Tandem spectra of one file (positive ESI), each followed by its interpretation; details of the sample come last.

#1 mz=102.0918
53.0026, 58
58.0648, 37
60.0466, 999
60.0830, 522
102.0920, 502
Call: Best ion formula, uncertain: C5H12NO+. Eluted at 3.8 min.

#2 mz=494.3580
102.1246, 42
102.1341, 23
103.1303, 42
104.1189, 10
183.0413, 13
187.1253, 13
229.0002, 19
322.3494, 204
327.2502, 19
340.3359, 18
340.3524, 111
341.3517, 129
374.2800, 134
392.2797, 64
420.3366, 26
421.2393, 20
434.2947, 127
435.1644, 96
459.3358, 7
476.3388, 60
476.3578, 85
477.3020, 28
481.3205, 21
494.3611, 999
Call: Best ion formula, uncertain: C25H53NO6P+. A better scan would help confirm this. Eluted at 3.9 min.

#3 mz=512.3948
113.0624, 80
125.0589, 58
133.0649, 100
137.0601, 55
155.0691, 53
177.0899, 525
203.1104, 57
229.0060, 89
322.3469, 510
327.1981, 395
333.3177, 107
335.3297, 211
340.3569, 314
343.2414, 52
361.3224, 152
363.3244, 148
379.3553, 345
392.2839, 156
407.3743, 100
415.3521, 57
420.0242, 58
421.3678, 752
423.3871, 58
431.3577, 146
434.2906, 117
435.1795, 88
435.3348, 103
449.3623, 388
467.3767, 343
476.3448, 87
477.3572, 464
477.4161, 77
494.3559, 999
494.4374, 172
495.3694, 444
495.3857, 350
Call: Best ion formula, uncertain: C29H54NO6+. Estimated probability 0.81. Eluted at 3.9 min.
Peak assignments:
- 125.0589 C7H9O2+
- 133.0649 C9H9O+
- 137.0601 C8H9O2+
- 177.0899 C11H13O2+
- 322.3469 C22H44N+
- 333.3177 C23H41O+
- 335.3297 C23H43O+
- 340.3569 C22H46NO+
- 363.3244 C24H43O2+
- 379.3553 C25H47O2+
- 421.3678 C27H49O3+
- 435.3348 C26H45NO4+•
- 449.3623 C28H49O4+
- 467.3767 C28H51O5+
- 477.3572 C29H49O5+
- 495.3694 C29H51O6+

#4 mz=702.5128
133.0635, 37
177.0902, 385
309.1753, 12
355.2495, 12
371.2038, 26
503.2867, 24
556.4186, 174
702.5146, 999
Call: [M+H]+ of C39H67N5O6; probably Soblidotin, CCC(C)C(C(CC(=O)N1CCCC1C(OC)C(C)C(=O)NCCc1ccccc1)OC)N(C)C(=O)C(NC(=O)C(C(C)C)N(C)C)C(C)C or a near isomer. A better scan would help confirm this. Estimated probability 0.75. Eluted at 3.7 min.
Peak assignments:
- 177.0902 C11H13O2+
- 371.2038 C26H27O2+
- 503.2867 C26H39N4O6+
- 702.5146 precursor
Candidates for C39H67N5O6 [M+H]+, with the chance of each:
- Soblidotin, CCC(C)C(C(CC(=O)N1CCCC1C(OC)C(C)C(=O)NCCc1ccccc1)OC)N(C)C(=O)C(NC(=O)C(C(C)C)N(C)C)C(C)C, p=0.10
- none of these, p=0.90

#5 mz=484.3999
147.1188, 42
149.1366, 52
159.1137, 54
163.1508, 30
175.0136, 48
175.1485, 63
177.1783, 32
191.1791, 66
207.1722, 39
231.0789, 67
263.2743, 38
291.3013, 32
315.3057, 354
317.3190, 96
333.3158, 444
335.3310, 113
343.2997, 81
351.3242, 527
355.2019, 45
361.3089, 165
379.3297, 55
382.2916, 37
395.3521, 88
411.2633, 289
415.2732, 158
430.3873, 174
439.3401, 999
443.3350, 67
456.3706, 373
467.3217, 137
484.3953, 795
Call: Precursor loses C2H4 to 456.3706, C2H7N to 439.3401. Tentative formulas, best first: C28H54NO5+ 0.54. Under C28H54NO5+: assigned ions: 456.3706 C26H50NO5+, 439.3401 C26H47O5+, 430.3873 C25H52NO4+, 395.3521 C25H47O3+, 351.3242 C23H43O2+, 335.3310 C23H43O+, 333.3158 C23H41O+, 317.3190 C23H41+, 191.1791 C14H23+, 175.1485 C13H19+. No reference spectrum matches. Eluted at 4.1 min.

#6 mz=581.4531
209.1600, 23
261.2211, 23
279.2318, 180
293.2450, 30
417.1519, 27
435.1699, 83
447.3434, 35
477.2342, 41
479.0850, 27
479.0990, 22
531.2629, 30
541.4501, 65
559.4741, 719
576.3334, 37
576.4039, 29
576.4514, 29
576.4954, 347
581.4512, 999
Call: The ion is C36H62NaO4+. Another ion of the same compound would help confirm this. Eluted at 4.0 min.

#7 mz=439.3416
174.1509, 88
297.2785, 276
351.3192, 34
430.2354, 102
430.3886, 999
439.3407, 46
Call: Best ion formula, uncertain: C26H47O5+. A better scan would help confirm this. Some main peaks are unassigned, so the spectrum may be mixed. Eluted at 4.1 min.

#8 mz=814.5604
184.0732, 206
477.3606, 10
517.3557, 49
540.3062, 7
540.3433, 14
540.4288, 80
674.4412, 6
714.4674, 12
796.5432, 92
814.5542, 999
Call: Ion C44H81NO10P+, likely [M+H]+ of C44H80NO10P; structure open. Likely class: Glycerophospholipids. Estimated probability 0.76. Eluted at 3.9 min.
Peak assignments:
- 184.0732 C5H15NO4P+
- 477.3606 C29H49O5+
- 517.3557 C31H49O6+
- 540.3433 C29H51NO6P+
- 540.4288 C31H58NO6+
- 714.4674 C38H69NO9P+
- 814.5542 precursor

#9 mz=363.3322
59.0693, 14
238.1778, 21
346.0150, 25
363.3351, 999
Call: Best ion formula, uncertain: C21H44N2NaO+. Another ion of the same compound would help confirm this. Eluted at 3.9 min.

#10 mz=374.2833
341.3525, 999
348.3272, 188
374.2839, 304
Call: Best ion formula, uncertain: C22H41KNO+. Another ion of the same compound would help confirm this. Some main peaks are unassigned, so the spectrum may be mixed. Eluted at 3.9 min.

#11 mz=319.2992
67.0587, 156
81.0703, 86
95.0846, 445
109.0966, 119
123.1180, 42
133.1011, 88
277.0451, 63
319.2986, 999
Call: Ion C22H39O+, likely [M+H]+ of C22H38O; structure open. Estimated probability 0.78. Eluted at 3.9 min.
Peak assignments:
- 81.0703 C6H9+
- 95.0846 C7H11+
- 123.1180 C9H15+
- 133.1011 C10H13+
- 319.2986 precursor
Candidates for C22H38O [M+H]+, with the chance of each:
- docosa-13,16,19-trienal, CCC=CCC=CCC=CCCCCCCCCCCCC=O, p=0.22
- none of these, p=0.78

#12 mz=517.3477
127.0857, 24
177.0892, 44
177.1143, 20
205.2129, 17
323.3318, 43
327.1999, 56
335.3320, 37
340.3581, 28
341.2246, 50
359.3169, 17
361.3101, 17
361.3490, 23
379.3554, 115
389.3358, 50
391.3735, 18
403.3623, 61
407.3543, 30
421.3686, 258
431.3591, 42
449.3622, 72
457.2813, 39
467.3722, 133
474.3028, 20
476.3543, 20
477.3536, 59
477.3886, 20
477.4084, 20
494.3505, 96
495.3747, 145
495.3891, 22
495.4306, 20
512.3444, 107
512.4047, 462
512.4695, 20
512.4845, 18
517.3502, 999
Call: Best ion formula, uncertain: C29H50NaO6+. Another ion of the same compound would help confirm this. Eluted at 3.9 min.

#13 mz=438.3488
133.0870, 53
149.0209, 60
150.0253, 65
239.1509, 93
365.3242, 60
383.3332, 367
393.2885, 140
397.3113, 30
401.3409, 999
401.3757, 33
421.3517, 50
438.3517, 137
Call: Tentative formulas, best first: C28H44N3O+ 0.21. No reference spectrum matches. Eluted at 3.8 min.

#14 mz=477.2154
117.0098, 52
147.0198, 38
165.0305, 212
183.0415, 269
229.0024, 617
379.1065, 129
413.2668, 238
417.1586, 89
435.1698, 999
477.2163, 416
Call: Best ion formula, uncertain: C22H39O7P2+. Estimated probability 0.74. Eluted at 4.0 min.
Peak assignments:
- 165.0305 C5H10O4P+
- 229.0024 C5H11O6P2+
- 379.1065 C15H25O7P2+
- 417.1586 C19H31O6P2+
- 435.1698 C19H33O7P2+
- 477.2163 precursor

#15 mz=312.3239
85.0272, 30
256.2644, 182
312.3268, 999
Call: Best ion formula, uncertain: C20H42NO+. A better scan would help confirm this. Estimated probability 0.73. Eluted at 3.8 min.
Peak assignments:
- 256.2644 C16H34NO+
- 312.3268 precursor

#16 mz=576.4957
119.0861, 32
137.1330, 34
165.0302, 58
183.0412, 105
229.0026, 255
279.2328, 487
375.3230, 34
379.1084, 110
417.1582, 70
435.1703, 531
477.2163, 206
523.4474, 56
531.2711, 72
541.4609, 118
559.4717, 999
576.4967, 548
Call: Ion C36H66NO4+, likely [M+NH4]+ of C36H62O4; structure open. Estimated probability 0.75. Eluted at 4.0 min.
Peak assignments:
- 279.2328 C18H31O2+
- 523.4474 C36H59O2+
- 541.4609 C36H61O3+
- 559.4717 C36H63O4+
- 576.4967 precursor

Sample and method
Species: Mus musculus
Treatment: maternal Western diet plus BPA
Time: 10 months
Material: plasma
Study: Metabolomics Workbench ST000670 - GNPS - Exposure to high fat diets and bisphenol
